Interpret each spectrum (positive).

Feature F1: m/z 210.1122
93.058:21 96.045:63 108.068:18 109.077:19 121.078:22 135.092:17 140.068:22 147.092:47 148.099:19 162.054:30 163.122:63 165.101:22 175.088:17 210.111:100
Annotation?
The ion is C11H16NO3+. Some main peaks are unassigned, so the spectrum may be mixed. Eluted at 1.6 min.

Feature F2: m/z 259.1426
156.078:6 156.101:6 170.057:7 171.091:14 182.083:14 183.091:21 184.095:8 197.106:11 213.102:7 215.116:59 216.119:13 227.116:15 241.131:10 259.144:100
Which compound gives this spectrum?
Ion formula probably C15H19N2O2+. A better scan would help confirm this. Eluted at 1.6 min.

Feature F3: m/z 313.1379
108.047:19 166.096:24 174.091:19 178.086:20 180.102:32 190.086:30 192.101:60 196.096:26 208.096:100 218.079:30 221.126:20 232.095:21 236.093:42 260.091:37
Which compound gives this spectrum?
Ion formula probably C14H21N2O6+. A better scan would help confirm this. Eluted at 1.6 min.
Peaks: 174.091 C11H12NO+; 178.086 C10H12NO2+; 180.102 C10H14NO2+; 190.086 C11H12NO2+; 192.101 C11H14NO2+; 196.096 C10H14NO3+; 208.096 C11H14NO3+; 236.093 C12H14NO4+ loss of C2H7NO2; 260.091 C14H14NO4+ loss of 2 H2O + NH3

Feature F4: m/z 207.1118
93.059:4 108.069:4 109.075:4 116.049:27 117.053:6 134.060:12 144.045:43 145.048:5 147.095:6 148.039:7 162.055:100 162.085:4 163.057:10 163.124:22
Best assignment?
Ion C11H15N2O2+, likely [M+H]+ of C11H14N2O2; structure open. Eluted at 1.6 min.
Peaks: 116.049 C8H6N+ loss of C3H9NO2; 134.060 C8H8NO+ loss of C3H7NO; 144.045 C9H6NO+ loss of C2H9NO; 148.039 C8H6NO2+ loss of C3H9N; 162.055 C9H8NO2+ loss of C2H7N; 163.124 C10H15N2+ loss of CO2

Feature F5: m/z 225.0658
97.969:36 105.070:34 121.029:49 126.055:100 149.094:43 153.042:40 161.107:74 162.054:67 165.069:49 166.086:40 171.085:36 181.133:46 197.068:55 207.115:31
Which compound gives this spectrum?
Formula: undetermined. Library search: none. Eluted at 1.6 min.

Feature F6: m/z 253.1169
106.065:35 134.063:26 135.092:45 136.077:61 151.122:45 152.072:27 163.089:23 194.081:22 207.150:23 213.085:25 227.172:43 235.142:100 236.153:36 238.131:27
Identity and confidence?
Ion formula probably C12H17N2O4+. This spectrum alone may not be enough to confirm it. Eluted at 1.7 min.

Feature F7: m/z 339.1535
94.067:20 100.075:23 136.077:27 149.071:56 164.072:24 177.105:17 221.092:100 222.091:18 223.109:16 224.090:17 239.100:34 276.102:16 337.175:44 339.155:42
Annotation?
Ion formula probably C16H23N2O6+. A better scan would help confirm this. Eluted at 1.7 min.

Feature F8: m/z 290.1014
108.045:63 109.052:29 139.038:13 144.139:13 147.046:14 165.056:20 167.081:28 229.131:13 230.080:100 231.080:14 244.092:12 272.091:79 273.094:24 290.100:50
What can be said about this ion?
Precursor loses H2O to 272.091, C2H4O2 to 230.080. Formula: undetermined. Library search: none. Eluted at 1.7 min.

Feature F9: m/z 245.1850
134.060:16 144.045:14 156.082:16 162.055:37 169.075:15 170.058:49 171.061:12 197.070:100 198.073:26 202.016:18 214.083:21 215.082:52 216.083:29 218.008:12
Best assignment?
Formula: undetermined. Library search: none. Eluted at 1.8 min.

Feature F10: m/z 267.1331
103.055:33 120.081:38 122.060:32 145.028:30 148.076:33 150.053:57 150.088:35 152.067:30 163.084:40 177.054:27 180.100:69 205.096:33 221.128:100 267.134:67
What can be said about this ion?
Ion formula probably C13H19N2O4+. Eluted at 1.8 min.
Peaks: 120.081 C8H10N+; 122.060 C7H8NO+; 145.028 C9H5O2+; 148.076 C9H10NO+; 177.054 C10H9O3+ loss of C3H10N2O; 205.096 C11H13N2O2+ loss of C2H6O2; 221.128 C12H17N2O2+ loss of CH2O2; 267.134 C13H19N2O4+ (precursor)

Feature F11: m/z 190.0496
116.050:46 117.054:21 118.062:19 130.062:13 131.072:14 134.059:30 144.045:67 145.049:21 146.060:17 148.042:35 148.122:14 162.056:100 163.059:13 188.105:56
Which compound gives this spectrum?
Ion C10H8NO3+, likely [M+H]+ of C10H7NO3; structure open. Some main peaks are unassigned, so the spectrum may be mixed. Eluted at 1.8 min.

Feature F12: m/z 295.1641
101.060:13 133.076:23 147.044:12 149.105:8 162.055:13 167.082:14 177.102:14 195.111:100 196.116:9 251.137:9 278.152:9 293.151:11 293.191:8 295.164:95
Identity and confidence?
Ion formula probably C15H23N2O4+. Eluted at 1.8 min.

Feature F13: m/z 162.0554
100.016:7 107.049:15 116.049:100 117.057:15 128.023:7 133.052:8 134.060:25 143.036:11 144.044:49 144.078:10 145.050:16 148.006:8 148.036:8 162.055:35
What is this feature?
Ion formula probably C9H8NO2+. A better scan would help confirm this. Eluted at 1.9 min.
Peaks: 107.049 C7H7O+ loss of C2HNO; 116.049 C8H6N+ loss of CH2O2; 117.057 C8H7N+•; 134.060 C8H8NO+ loss of CO; 143.036 C9H5NO+•; 144.044 C9H6NO+ loss of H2O; 162.055 C9H8NO2+ (precursor)

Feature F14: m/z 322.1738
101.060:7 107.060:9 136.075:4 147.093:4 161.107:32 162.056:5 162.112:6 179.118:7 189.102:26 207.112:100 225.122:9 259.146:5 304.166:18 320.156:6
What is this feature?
Ion formula probably C16H24N3O4+. A better scan would help confirm this. Eluted at 1.9 min.
Peaks: 101.060 C5H9O2+; 107.060 C6H7N2+; 161.107 C10H13N2+; 179.118 C10H15N2O+; 189.102 C11H13N2O+; 207.112 C11H15N2O2+; 304.166 C16H22N3O3+ loss of H2O

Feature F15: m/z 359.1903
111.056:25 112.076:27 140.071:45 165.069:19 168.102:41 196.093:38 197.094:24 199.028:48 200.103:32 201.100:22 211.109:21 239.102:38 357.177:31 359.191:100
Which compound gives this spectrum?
Small ions: 140.071 C7H10NO2+, 112.076 C6H10NO+, 111.056 C5H7N2O+. Formula: undetermined. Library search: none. Eluted at 1.9 min.

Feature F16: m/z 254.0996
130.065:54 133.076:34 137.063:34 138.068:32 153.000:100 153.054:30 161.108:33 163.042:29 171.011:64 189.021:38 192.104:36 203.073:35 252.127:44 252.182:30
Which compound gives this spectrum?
Small ions: 133.076 C8H9N2+, 130.065 C9H8N+. Formula: undetermined. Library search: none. Eluted at 2.0 min.

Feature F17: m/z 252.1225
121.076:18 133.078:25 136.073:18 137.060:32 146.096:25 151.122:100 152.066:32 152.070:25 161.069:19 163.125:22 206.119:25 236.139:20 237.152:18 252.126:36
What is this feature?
Ion formula probably C13H18NO4+. Some main peaks are unassigned, so the spectrum may be mixed. Eluted at 2.0 min.

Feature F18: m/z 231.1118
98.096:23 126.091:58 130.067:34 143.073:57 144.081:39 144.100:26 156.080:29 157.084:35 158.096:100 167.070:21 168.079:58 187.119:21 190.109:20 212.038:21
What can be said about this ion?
Ion C13H15N2O2+, likely [M+H]+ of C13H14N2O2; structure open. Eluted at 2.0 min.

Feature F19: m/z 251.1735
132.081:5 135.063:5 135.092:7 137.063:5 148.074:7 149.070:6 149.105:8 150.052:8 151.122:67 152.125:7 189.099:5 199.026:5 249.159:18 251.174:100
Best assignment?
Ion formula probably C14H23N2O2+. A better scan would help confirm this. Eluted at 2.1 min.
Peaks: 132.081 C9H10N+; 135.092 C8H11N2+; 149.070 C8H9N2O+; 151.122 C9H15N2+; 251.174 C14H23N2O2+ (precursor)

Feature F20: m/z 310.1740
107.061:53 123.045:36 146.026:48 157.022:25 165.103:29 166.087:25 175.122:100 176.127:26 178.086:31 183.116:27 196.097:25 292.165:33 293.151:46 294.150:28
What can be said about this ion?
Precursor loses H2O to 292.165. Formula: undetermined. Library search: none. Eluted at 2.2 min.

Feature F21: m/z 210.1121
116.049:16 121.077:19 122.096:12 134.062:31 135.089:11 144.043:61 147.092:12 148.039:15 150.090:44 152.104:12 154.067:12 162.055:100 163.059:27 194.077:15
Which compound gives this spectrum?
Ion C11H16NO3+, likely [M+H]+ of C11H15NO3; structure open. Eluted at 2.2 min.

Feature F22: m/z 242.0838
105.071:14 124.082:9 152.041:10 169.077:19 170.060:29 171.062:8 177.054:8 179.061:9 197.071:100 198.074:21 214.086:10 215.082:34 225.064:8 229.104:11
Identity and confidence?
Small ions: 105.071 C8H9+. Formula: undetermined. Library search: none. Eluted at 2.2 min.

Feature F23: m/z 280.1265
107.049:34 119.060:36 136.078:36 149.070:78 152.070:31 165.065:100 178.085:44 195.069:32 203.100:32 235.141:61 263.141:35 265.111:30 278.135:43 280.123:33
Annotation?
Formula: undetermined. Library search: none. Eluted at 2.2 min.

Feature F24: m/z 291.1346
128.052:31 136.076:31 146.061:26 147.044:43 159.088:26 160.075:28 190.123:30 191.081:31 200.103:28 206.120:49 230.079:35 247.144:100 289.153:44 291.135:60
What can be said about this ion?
Formula: undetermined. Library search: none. Eluted at 2.2 min.

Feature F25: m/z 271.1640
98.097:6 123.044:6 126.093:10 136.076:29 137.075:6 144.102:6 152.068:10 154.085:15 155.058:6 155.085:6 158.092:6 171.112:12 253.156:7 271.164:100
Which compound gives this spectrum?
Ion formula probably C13H23N2O4+. Eluted at 2.3 min.

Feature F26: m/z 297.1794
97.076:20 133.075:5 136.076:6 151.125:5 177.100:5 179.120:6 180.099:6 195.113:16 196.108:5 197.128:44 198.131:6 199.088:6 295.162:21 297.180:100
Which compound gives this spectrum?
Ion C15H25N2O4+, likely [M+H]+ of C15H24N2O4; structure open. Eluted at 2.3 min.
Peaks: 97.076 C5H9N2+; 136.076 C8H10NO+; 195.113 C10H15N2O2+; 196.108 C11H16O3+•; 197.128 C10H17N2O2+; 199.088 C12H11N2O+ loss of C3H14O3; 297.180 C15H25N2O4+ (precursor)

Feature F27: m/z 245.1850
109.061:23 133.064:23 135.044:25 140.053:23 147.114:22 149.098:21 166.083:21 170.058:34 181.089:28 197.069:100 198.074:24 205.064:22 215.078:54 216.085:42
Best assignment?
Formula: undetermined. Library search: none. Eluted at 2.3 min.

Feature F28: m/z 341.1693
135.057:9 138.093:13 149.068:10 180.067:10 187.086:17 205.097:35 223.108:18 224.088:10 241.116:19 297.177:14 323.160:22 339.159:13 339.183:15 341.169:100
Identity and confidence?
The ion is C16H25N2O6+. A better scan would help confirm this. Eluted at 2.3 min.

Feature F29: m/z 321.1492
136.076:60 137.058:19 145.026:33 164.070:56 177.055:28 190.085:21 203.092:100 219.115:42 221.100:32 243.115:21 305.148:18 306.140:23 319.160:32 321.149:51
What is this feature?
Small ions: 136.076 C8H10NO+. Formula: undetermined. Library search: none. Eluted at 2.4 min.

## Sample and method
Sample origin: Homo sapiens
Instrument: maXis
Run details: method: aqueous extract, maXis; material: gastrointestinal mucosal biopsy or stool
Data set: Human dataset
